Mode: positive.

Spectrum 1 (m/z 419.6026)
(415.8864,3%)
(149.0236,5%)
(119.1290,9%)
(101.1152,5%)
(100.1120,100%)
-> By mass alone: 119.1290 C4H15N4+, 100.1120 C6H14N+. tR 16.2 min.

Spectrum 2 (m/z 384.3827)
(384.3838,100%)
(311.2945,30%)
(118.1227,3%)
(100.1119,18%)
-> [M+H]+ of C24H49NO2; a weak lead is Diethylaminoethyl stearate, CCCCCCCCCCCCCCCCCC(=O)OCCN(CC)CC or something close to it. Class: Fatty Acyls. tR 16.7 min.
Annotated peaks: 100.1119 C6H14N+; 118.1227 C6H16NO+; 311.2945 C20H39O2+ (loss of C4H11N); 384.3838 C24H50NO2+ (precursor)
Chance of each structure for C24H49NO2 [M+H]+: Diethylaminoethyl stearate, CCCCCCCCCCCCCCCCCC(=O)OCCN(CC)CC, p=53%; not listed, p=47%

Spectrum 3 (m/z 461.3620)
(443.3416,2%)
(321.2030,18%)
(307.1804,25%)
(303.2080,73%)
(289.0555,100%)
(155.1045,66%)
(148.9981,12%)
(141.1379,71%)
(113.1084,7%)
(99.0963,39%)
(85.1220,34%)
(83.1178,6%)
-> Ion formula C29H49O4+; adduct and structure open. This scan alone may not settle the call. Some main peaks are unassigned, so the spectrum may be mixed. tR 16.8 min.

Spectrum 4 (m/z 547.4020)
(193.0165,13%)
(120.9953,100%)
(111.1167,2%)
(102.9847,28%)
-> Tentative composition C30H59O6S+. tR 16.9 min.
Annotated peaks: 102.9847 C3H3O2S+; 120.9953 C3H5O3S+; 193.0165 C6H9O5S+

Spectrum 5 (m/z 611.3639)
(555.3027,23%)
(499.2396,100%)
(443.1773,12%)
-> Tentative composition C40H52O3P+. Class: Benzene and substituted derivatives. tR 16.5 min.
Annotated peaks: 443.1773 C28H28O3P+; 499.2396 C32H36O3P+; 555.3027 C36H44O3P+ (loss of C4H8)
Chance of each structure for C40H51O3P [M+H]+: CC(C)(C)c1ccc(OP(Oc2ccc(-c3ccccc3)cc2)Oc2ccc(C(C)(C)C)cc2C(C)(C)C)c(C(C)(C)C)c1 (in silico), p=10%; not listed, p=90%

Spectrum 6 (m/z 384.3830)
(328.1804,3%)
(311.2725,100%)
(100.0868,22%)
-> Ion formula C24H50NO2+; adduct and structure open. tR 16.9 min.

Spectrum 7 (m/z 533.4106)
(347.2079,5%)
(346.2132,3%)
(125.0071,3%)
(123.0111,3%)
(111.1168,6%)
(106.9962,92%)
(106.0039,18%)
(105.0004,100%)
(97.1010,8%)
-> By mass alone: 111.1168 C8H15+, 97.1010 C7H13+. tR 16.5 min.

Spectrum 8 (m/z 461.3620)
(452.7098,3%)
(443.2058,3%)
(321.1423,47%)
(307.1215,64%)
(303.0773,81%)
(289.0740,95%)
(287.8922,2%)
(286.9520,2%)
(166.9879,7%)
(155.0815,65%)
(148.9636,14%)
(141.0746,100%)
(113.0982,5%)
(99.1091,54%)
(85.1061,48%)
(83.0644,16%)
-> Ion formula C29H49O4+; adduct and structure open. This scan alone may not settle the call. Some main peaks are unassigned, so the spectrum may be mixed. tR 16.1 min.

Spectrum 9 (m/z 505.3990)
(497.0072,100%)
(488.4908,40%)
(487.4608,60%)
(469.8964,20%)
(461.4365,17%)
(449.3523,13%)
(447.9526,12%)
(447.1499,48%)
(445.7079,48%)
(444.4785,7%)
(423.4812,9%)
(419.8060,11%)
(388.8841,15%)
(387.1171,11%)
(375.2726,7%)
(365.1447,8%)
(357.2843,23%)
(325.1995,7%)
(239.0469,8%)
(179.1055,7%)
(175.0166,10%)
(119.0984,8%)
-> Tentative composition C30H53N2O4+. This scan alone may not settle the call. Some main peaks are unassigned, so the spectrum may be mixed. tR 16.2 min.

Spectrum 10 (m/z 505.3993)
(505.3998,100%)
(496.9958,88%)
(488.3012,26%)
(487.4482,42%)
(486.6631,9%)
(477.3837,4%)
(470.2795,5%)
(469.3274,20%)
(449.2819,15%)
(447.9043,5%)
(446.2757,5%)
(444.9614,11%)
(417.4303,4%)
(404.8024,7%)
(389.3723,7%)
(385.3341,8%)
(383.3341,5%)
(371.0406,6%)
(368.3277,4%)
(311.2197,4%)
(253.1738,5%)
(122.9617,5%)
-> Tentative composition C30H53N2O4+. This scan alone may not settle the call. Some main peaks are unassigned, so the spectrum may be mixed. tR 16.8 min.

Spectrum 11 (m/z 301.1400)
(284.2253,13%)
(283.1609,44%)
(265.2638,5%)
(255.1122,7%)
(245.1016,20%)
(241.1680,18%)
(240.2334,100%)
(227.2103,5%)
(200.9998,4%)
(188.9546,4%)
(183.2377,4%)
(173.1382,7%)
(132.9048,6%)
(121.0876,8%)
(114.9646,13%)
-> Ion formula C16H22NaO4+; adduct and structure open. Another ion of the same compound would help confirm this. tR 17.0 min.

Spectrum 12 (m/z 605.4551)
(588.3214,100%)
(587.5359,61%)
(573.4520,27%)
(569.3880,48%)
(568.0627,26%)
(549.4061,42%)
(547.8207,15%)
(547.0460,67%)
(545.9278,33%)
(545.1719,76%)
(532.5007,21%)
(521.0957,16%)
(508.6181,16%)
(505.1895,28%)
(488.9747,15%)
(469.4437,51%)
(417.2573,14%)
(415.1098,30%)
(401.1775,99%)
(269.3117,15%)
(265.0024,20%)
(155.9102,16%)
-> Tentative composition C40H61O4+. This scan alone may not settle the call. tR 16.8 min.

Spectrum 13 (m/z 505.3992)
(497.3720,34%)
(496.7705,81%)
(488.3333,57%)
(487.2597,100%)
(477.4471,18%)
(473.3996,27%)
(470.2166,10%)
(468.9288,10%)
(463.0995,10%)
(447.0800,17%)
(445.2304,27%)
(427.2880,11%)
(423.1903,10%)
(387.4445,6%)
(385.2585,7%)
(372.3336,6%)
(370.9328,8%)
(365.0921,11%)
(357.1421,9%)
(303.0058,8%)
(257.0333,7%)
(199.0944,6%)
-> Tentative composition C30H53N2O4+. This scan alone may not settle the call. Some main peaks are unassigned, so the spectrum may be mixed. tR 16.6 min.

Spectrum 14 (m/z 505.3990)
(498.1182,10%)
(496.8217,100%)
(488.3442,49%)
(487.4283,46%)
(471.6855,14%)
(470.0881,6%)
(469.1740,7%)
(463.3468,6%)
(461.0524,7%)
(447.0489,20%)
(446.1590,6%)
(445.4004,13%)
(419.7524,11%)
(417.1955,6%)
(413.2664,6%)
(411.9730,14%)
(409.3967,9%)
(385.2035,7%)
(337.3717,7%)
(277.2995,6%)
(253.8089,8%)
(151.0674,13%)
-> Tentative composition C30H53N2O4+. This scan alone may not settle the call. Some main peaks are unassigned, so the spectrum may be mixed. tR 16.9 min.

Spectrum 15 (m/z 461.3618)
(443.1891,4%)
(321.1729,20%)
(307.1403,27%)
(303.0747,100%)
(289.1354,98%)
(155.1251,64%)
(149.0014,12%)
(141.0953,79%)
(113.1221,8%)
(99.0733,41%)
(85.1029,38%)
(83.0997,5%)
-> Tentative composition C29H49O4+. This scan alone may not settle the call. Some main peaks are unassigned, so the spectrum may be mixed. tR 16.9 min.

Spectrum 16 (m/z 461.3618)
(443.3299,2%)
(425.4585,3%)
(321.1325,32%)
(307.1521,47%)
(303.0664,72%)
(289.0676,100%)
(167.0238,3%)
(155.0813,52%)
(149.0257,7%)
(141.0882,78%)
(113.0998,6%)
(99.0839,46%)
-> Ion formula C29H49O4+; adduct and structure open. This scan alone may not settle the call. Some main peaks are unassigned, so the spectrum may be mixed. tR 16.3 min.

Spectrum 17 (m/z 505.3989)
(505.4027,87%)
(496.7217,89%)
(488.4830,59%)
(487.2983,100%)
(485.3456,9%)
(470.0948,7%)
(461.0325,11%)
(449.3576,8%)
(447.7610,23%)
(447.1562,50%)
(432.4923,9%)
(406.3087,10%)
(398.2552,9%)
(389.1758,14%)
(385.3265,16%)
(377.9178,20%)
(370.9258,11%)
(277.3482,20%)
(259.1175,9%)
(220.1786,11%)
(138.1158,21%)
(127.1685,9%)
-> Tentative composition C30H53N2O4+. This scan alone may not settle the call. Some main peaks are unassigned, so the spectrum may be mixed. tR 16.0 min.

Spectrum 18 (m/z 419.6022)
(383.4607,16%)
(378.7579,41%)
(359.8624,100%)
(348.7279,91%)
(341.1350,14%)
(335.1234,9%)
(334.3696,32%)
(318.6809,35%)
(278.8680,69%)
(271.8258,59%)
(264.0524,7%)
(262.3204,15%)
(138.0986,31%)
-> Likely inorganic or metal-containing ion. tR 16.3 min.

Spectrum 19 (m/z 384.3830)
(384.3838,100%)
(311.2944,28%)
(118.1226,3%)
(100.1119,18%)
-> [M+H]+ of C24H49NO2; a weak lead is Diethylaminoethyl stearate, CCCCCCCCCCCCCCCCCC(=O)OCCN(CC)CC or something close to it. tR 16.9 min.
Annotated peaks: 100.1119 C6H14N+; 118.1226 C6H16NO+; 311.2944 C20H39O2+ (loss of C4H11N); 384.3838 C24H50NO2+ (precursor)
Chance of each structure for C24H49NO2 [M+H]+: Diethylaminoethyl stearate, CCCCCCCCCCCCCCCCCC(=O)OCCN(CC)CC, p=53%; not listed, p=47%

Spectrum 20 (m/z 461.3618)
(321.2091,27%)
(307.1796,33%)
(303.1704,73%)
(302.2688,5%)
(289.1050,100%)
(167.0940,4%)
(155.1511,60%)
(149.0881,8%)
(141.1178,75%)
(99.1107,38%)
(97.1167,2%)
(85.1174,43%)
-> Tentative composition C29H49O4+. This scan alone may not settle the call. Some main peaks are unassigned, so the spectrum may be mixed. tR 16.4 min.

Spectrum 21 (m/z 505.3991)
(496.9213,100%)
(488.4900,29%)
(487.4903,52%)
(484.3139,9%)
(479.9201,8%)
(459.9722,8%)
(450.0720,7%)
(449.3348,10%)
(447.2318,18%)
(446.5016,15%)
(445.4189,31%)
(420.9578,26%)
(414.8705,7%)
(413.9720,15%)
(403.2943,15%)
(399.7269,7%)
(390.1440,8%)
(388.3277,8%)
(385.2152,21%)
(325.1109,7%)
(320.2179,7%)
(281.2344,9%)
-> Tentative composition C30H53N2O4+. This scan alone may not settle the call. Some main peaks are unassigned, so the spectrum may be mixed. tR 17.1 min.

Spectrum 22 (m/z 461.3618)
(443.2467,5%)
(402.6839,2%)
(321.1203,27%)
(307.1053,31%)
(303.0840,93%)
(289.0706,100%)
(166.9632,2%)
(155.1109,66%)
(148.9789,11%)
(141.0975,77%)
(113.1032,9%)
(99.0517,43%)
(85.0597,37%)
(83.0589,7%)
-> Ion formula C29H49O4+; adduct and structure open. This scan alone may not settle the call. Some main peaks are unassigned, so the spectrum may be mixed. tR 17.1 min.

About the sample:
Organism: Homo sapiens
Acquired on: LTQ Velos ETD
This injection: method: lipidomics LC-MS/MS positive mode; material: cerebrospinal fluid; clinical group: reference population (no known metabolic disease)
Dataset: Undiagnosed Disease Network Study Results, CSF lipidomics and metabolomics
